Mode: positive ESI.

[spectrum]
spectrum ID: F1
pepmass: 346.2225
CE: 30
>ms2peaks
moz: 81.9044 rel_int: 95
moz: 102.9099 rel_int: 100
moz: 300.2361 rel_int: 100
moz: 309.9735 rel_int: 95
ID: Best ion formula, uncertain: C17H32NO6+. This scan alone may not settle the call. Some main peaks are unassigned, so the spectrum may be mixed. Retention time: 11.6 min.

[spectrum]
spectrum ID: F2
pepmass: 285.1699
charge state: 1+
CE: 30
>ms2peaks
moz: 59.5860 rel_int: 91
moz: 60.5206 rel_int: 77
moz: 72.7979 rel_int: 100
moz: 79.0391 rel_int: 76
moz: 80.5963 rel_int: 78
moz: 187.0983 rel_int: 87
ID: Best ion formula, uncertain: C15H25O5+. Another ion of the same compound would help confirm this. Some main peaks are unassigned, so the spectrum may be mixed. Retention time: 11.6 min.

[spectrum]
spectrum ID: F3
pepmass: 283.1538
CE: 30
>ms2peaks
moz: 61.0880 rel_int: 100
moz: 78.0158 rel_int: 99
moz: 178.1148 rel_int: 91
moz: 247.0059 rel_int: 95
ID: Best ion formula, uncertain: C15H23O5+. Another ion of the same compound would help confirm this. Some main peaks are unassigned, so the spectrum may be mixed. Retention time: 11.6 min.

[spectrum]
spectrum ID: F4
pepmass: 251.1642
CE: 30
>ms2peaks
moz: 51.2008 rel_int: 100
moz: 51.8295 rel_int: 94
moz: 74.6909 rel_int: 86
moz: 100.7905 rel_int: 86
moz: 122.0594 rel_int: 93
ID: Best ion formula, uncertain: C15H23O3+. This scan alone may not settle the call. Some main peaks are unassigned, so the spectrum may be mixed. Retention time: 11.6 min.

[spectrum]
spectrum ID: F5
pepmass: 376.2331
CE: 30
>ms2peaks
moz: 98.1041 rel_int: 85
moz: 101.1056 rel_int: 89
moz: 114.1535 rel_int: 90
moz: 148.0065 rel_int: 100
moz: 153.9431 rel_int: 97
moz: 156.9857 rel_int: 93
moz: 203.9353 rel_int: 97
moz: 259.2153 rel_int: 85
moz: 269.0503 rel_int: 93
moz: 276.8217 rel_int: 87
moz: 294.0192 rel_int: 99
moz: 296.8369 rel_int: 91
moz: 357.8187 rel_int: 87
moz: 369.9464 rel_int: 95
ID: Best ion formula, uncertain: C18H34NO7+. This scan alone may not settle the call. Some main peaks are unassigned, so the spectrum may be mixed. Retention time: 11.6 min.

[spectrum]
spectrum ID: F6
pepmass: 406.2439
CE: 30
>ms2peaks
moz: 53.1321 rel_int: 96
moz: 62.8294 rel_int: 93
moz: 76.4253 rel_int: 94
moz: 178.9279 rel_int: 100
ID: Best ion formula, uncertain: C19H36NO8+. This scan alone may not settle the call. Some main peaks are unassigned, so the spectrum may be mixed. Retention time: 11.6 min.

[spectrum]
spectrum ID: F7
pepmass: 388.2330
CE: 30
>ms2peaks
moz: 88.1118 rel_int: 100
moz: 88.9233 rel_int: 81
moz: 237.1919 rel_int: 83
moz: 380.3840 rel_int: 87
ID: Best ion formula, uncertain: C19H34NO7+. Another ion of the same compound would help confirm this. The spectrum may be mixed. Retention time: 11.6 min.

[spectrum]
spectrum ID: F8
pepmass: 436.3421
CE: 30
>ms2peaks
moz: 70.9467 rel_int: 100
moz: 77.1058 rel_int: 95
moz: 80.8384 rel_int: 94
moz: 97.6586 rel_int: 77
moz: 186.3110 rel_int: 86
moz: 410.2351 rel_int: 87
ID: Best ion formula, uncertain: C26H46NO4+. This scan alone may not settle the call. Some main peaks are unassigned, so the spectrum may be mixed. The spectrum may be mixed. Retention time: 11.6 min.

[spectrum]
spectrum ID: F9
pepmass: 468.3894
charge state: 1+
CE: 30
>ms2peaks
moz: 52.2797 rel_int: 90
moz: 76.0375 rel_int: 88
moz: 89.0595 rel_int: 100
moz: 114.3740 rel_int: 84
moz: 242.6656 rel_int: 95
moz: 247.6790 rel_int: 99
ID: Best ion formula, uncertain: C24H54NO7+. This scan alone may not settle the call. Some main peaks are unassigned, so the spectrum may be mixed. Retention time: 11.6 min.

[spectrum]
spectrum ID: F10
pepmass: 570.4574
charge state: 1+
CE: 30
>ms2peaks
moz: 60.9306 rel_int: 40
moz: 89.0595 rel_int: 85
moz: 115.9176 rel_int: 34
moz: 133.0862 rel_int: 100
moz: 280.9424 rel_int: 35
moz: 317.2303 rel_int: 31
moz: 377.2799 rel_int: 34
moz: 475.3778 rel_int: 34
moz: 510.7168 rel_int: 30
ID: Composition C29H64NO9+; not identified further. This scan alone may not settle the call. Some main peaks are unassigned, so the spectrum may be mixed. Retention time: 11.6 min.

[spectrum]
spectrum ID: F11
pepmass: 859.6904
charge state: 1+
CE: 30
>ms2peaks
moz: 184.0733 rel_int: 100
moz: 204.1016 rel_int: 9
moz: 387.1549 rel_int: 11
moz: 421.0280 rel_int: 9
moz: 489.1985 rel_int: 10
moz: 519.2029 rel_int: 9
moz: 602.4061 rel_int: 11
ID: Best ion formula, uncertain: C48H96N2O8P+. Retention time: 11.6 min.
Peak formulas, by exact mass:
  184.0733: C5H15NO4P+
  204.1016: C12H14NO2+
  602.4061: C31H59N2O7P+•

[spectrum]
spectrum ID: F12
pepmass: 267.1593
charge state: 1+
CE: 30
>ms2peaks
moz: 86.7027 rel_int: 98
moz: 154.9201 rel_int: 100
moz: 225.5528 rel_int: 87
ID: Best ion formula, uncertain: C15H23O4+. This scan alone may not settle the call. Some main peaks are unassigned, so the spectrum may be mixed. Retention time: 11.6 min.

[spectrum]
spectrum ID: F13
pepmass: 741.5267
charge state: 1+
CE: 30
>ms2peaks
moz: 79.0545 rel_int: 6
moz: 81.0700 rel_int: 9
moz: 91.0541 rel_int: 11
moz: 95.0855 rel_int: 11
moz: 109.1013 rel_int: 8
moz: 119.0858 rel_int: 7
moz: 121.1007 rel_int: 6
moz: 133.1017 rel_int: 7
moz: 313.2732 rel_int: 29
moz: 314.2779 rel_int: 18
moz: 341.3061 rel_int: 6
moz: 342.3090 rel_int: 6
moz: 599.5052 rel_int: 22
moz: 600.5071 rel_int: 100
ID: Composition C41H75NO8P+; not identified further. The selected precursor is its M+1 isotope peak. Retention time: 11.6 min.

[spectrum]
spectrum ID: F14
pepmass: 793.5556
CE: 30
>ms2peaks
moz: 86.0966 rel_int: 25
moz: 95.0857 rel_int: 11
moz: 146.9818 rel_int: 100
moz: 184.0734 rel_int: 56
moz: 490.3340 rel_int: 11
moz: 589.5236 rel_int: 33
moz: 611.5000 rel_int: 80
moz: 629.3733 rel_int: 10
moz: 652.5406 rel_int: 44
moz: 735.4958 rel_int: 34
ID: Best ion formula, uncertain: C45H79NO8P+. The selected precursor is its M+1 isotope peak. Retention time: 11.6 min.

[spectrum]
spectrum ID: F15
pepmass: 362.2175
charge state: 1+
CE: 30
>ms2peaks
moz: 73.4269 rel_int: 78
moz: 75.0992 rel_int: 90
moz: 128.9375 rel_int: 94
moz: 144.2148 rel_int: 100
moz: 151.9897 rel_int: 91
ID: Best ion formula, uncertain: C17H32NO7+. This scan alone may not settle the call. Some main peaks are unassigned, so the spectrum may be mixed. Retention time: 11.6 min.

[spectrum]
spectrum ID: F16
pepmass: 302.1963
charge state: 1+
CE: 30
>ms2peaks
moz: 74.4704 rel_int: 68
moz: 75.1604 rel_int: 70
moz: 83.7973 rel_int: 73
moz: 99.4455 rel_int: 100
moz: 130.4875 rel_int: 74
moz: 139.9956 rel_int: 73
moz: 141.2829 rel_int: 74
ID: Best ion formula, uncertain: C15H28NO5+. This scan alone may not settle the call. Some main peaks are unassigned, so the spectrum may be mixed. Retention time: 11.6 min.

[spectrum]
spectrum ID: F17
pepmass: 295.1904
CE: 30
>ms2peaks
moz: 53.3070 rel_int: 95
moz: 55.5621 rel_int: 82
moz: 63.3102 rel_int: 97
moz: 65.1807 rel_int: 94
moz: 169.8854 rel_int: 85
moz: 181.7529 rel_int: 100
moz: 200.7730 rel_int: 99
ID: Best ion formula, uncertain: C17H27O4+. This scan alone may not settle the call. Some main peaks are unassigned, so the spectrum may be mixed. The spectrum may be mixed. Retention time: 11.5 min.

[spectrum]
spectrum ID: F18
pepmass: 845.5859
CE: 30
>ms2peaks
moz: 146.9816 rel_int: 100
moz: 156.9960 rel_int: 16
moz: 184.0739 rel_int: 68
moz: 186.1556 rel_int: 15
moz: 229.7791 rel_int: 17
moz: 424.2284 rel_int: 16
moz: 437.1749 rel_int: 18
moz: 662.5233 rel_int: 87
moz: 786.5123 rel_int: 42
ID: Best ion formula, uncertain: C47H84NNaO8P+. The spectrum may be mixed. Retention time: 11.6 min.

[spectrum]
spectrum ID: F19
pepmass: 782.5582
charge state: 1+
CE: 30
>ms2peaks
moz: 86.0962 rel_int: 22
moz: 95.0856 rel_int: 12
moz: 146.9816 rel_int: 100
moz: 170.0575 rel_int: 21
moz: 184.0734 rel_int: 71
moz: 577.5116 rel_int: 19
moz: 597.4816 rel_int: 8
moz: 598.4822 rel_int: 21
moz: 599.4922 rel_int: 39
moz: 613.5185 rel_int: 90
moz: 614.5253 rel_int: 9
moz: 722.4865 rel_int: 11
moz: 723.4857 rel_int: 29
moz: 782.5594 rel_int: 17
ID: A weak lead: PC O-34:3;O, C42H80NO8P, [M+Na]+. The selected precursor is its M+2 isotope peak. The spectrum may be mixed. Retention time: 11.6 min.

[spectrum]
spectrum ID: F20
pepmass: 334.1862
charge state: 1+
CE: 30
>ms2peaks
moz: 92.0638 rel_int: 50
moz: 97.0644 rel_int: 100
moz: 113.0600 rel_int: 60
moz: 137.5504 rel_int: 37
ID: Ion C15H28NO7+, likely [M+NH4]+ of C15H24O7; structure open. This scan alone may not settle the call. Retention time: 11.6 min.
Peak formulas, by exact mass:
  97.0644: C6H9O+
  113.0600: C6H9O2+

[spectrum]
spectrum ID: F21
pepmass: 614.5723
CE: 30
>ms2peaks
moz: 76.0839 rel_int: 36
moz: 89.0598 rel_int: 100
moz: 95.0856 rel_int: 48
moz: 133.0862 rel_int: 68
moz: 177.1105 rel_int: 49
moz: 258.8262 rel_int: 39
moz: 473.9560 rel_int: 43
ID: Best ion formula, uncertain: C37H76NO5+. This scan alone may not settle the call. Retention time: 11.6 min.
Peak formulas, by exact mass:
  95.0856: C7H11+

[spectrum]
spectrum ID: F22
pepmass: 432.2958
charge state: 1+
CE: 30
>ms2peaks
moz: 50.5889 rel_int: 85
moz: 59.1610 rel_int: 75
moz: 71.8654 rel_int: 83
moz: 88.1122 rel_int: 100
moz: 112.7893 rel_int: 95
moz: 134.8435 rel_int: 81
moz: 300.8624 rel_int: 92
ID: Best ion formula, uncertain: C22H42NO7+. This scan alone may not settle the call. Some main peaks are unassigned, so the spectrum may be mixed. The spectrum may be mixed. Retention time: 11.5 min.

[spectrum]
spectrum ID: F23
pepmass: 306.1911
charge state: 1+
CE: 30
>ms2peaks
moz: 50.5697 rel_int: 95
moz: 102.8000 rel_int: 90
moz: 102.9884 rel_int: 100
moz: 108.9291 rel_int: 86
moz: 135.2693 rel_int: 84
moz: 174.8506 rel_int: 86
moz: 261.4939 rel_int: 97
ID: Best ion formula, uncertain: C14H28NO6+. This scan alone may not settle the call. Some main peaks are unassigned, so the spectrum may be mixed. Retention time: 11.6 min.

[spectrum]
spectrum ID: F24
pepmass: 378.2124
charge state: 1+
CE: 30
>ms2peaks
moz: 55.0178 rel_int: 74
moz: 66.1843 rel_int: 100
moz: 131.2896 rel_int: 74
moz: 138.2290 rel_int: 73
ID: Best ion formula, uncertain: C17H32NO8+. This scan alone may not settle the call. Some main peaks are unassigned, so the spectrum may be mixed. Retention time: 11.6 min.

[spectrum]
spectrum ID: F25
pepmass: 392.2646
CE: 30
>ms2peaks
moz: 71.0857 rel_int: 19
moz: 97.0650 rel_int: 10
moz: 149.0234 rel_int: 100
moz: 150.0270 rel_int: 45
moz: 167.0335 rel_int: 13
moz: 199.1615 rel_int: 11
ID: Best ion formula, uncertain: C19H38NO7+. This spectrum alone may not be enough to confirm it. The spectrum may be mixed. Retention time: 11.6 min.
Peak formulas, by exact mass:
  71.0857: C5H11+
  97.0650: C6H9O+
  149.0234: C8H5O3+
  167.0335: C8H7O4+

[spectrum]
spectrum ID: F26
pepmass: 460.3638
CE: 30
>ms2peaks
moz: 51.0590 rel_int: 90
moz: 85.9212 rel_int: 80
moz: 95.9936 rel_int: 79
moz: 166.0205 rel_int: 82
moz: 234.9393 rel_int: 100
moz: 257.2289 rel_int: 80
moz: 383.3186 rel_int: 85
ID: Best ion formula, uncertain: C25H50NO6+. This scan alone may not settle the call. Some main peaks are unassigned, so the spectrum may be mixed. Retention time: 11.5 min.

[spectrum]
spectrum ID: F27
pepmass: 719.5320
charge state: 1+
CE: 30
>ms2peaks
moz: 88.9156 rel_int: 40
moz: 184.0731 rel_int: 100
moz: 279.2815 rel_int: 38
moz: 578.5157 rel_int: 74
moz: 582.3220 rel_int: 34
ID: Best ion formula, uncertain: C38H76N2O8P+. Another ion of the same compound would help confirm this. Retention time: 11.6 min.

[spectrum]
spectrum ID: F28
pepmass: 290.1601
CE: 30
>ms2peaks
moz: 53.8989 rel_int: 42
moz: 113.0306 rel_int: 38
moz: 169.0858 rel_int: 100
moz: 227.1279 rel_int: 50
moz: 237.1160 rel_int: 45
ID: Best ion formula, uncertain: C13H24NO6+. This scan alone may not settle the call. Retention time: 11.6 min.
Peak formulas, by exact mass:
  169.0858: C9H13O3+
  227.1279: C12H19O4+ (loss of CH5NO2)
Ranked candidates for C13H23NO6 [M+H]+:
  diethyl 2-[(2S)-4-methyl-1-nitropentan-2-yl]propanedioate, CCOC(=O)C(C(=O)OCC)C(CC(C)C)C[N+](=O)[O-] 0.15
  other 0.85

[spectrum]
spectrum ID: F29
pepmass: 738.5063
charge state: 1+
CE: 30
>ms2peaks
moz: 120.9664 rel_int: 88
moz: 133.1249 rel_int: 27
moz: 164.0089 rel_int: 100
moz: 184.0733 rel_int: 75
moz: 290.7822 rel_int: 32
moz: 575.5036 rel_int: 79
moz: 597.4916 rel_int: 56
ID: Best ion formula, uncertain: C39H74NNaO8P+. Likely class: Glycerophospholipids. This scan alone may not settle the call. Retention time: 11.6 min.
Peak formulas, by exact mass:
  164.0089: C2H8NNaO4P+
  575.5036: C37H67O4+

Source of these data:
Source: Caenorhabditis elegans
Acquired on: Thermo Orbitrap ID-X Tribrid
Study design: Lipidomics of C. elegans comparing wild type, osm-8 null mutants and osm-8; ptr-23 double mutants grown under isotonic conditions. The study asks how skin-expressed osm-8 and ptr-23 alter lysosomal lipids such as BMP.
Sample: material: whole worms (day 1 adults); method: positive mode lipidomics, C18; genotype: wild type; medium: NGM plates with OP50, 51 mM NaCl; time: day 1 adult
Dataset: Soma to neuron communication links stress adaptation to stress avoidance behavior
